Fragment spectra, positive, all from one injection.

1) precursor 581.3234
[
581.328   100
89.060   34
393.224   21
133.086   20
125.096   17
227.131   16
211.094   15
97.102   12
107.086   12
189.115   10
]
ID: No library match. Formula: undetermined. By mass alone: 133.086 C6H13O3+, 107.086 C8H11+, 97.102 C7H13+, 89.060 C4H9O2+. Retention time: 5.4 min.

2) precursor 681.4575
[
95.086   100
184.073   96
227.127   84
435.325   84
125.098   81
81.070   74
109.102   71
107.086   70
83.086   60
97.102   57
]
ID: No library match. Formula: undetermined. By mass alone: 109.102 C8H13+, 107.086 C8H11+, 97.102 C7H13+, 95.086 C7H11+, 83.086 C6H11+, 81.070 C6H9+. Retention time: 5.6 min.

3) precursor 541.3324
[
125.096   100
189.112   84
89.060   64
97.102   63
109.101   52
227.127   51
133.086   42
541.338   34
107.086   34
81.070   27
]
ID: Tentative composition C27H50NaO9+. This spectrum alone may not be enough to confirm it. Retention time: 5.4 min.
Chance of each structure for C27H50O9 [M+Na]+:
CCCCCCCCC(CC(=O)O)OC(=O)CC(CCCCCCC)OC1OC(C)C(O)C(O)C1O (in silico) (8%)
CCCCCCCC(CC(=O)OC)OC(=O)CC(CCCCCCC)OC1OC(C)C(O)C(O)C1O (in silico) (3%)
not listed (89%)

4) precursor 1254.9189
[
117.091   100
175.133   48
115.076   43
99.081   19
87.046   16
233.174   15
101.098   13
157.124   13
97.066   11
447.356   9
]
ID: Likely CC(O)COC(C)COC(C)COC(C)COC(C)COC(C)COC(C)COC(C)COC(C)COC(C)COC(C)COC(C)COC(C)COC(C)COC(C)COC(C)COC(C)COC(C)COC(C)COC(C)COC(C)CO (C63H128O22, [M+NH4]+). Retention time: 5.9 min.
Chance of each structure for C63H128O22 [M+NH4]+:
CC(O)COC(C)COC(C)COC(C)COC(C)COC(C)COC(C)COC(C)COC(C)COC(C)COC(C)COC(C)COC(C)COC(C)COC(C)COC(C)COC(C)COC(C)COC(C)COC(C)COC(C)CO (76%)
not listed (24%)

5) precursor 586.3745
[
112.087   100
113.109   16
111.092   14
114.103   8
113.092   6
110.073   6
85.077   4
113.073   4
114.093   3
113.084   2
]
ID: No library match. Formula: undetermined. By mass alone: 112.087 C5H10N3+, 111.092 C6H11N2+. Retention time: 6.4 min.

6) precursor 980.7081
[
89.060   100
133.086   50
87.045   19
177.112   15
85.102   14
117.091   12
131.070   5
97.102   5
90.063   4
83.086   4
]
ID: [M+NH4]+ of C48H98O18; a weak lead is CCCCCCCCCCCCCCOCCOCCOCCOCCOCCOCCOCCOCCOCCOCCOCCOCCOCCOCCOCCOCCOCCO or something close to it. Retention time: 5.7 min.
Chance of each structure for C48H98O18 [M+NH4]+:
CCCCCCCCCCCCCCOCCOCCOCCOCCOCCOCCOCCOCCOCCOCCOCCOCCOCCOCCOCCOCCOCCO (30%)
not listed (70%)

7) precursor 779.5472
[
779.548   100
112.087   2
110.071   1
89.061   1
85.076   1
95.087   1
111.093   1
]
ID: Composition C39H80NaO13+; not identified further. Another ion of the same compound would help confirm this. Retention time: 5.9 min.

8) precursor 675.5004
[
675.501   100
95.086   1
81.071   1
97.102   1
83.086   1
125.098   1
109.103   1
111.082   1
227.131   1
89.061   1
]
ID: Composition C35H72NaO10+; not identified further. Another ion of the same compound would help confirm this. Retention time: 5.9 min.

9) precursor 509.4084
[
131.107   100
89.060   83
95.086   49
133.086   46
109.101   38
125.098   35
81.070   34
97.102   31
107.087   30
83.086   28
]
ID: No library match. Formula: undetermined. By mass alone: 133.086 C6H13O3+, 131.107 C7H15O2+, 109.101 C8H13+, 97.102 C7H13+, 95.086 C7H11+, 89.060 C4H9O2+, 83.086 C6H11+, 81.070 C6H9+. Retention time: 5.5 min.

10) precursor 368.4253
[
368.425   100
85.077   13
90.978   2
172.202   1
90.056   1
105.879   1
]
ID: Tentative composition C25H54N+. Retention time: 7.3 min.

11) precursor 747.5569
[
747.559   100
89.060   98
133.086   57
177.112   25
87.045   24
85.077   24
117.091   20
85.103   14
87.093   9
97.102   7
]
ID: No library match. Formula: undetermined. By mass alone: 133.086 C6H13O3+, 117.091 C6H13O2+, 89.060 C4H9O2+, 87.045 C4H7O2+, 85.077 C4H9N2+. Retention time: 6.2 min.

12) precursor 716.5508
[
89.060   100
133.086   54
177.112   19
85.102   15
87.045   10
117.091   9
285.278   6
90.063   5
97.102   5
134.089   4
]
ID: [M+NH4]+ of C36H74O12; a weak lead is CCCCCCCCCCCCCCOCCOCCOCCOCCOCCOCCOCCOCCOCCOCCOCCO or something close to it. Class: Organooxygen compounds. Retention time: 5.8 min.
Chance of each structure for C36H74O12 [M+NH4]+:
CCCCCCCCCCCCCCOCCOCCOCCOCCOCCOCCOCCOCCOCCOCCOCCO (69%)
not listed (31%)

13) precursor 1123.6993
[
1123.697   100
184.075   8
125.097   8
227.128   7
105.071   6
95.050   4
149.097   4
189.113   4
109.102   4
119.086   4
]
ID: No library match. Formula: undetermined. By mass alone: 149.097 C10H13O+, 119.086 C9H11+, 109.102 C8H13+, 105.071 C8H9+. Retention time: 5.4 min.

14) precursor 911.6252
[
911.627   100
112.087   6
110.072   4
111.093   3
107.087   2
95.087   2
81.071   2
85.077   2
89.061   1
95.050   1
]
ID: Composition C45H92NaO16+; not identified further. Another ion of the same compound would help confirm this. Retention time: 5.8 min.

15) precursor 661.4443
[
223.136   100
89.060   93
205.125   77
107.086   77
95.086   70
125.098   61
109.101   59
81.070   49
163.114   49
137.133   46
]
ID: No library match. Formula: undetermined. By mass alone: 137.133 C10H17+, 109.101 C8H13+, 107.086 C8H11+, 95.086 C7H11+, 89.060 C4H9O2+, 81.070 C6H9+. Retention time: 5.4 min.

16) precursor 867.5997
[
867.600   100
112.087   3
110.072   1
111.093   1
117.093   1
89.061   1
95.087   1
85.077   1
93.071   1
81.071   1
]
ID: Composition C43H88NaO15+; not identified further. Another ion of the same compound would help confirm this. Retention time: 5.8 min.

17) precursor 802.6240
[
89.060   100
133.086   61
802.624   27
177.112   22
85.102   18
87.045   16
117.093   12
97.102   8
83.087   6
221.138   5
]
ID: Main product ions: 177.112 C8H17O4+, 133.086 C6H13O3+, 97.102 C7H13+, 89.060 C4H9O2+, 87.045 C4H7O2+, 85.102 C6H13+. [M+NH4]+ of C41H84O13; a weak lead is CCCCCCCCCCCCCCCCCOCCOCCOCCOCCOCCOCCOCCOCCOCCOCCOCCOCCO or something close to it. Class: Organooxygen compounds. Retention time: 5.9 min.

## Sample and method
Source: Homo sapiens
MS platform: Q Exactive
Study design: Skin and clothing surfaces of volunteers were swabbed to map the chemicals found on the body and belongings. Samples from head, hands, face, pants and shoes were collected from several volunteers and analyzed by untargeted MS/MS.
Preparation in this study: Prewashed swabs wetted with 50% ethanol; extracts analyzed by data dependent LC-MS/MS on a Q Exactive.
Extract: 50% ethanol swab
Material: skin and surface swab
Project: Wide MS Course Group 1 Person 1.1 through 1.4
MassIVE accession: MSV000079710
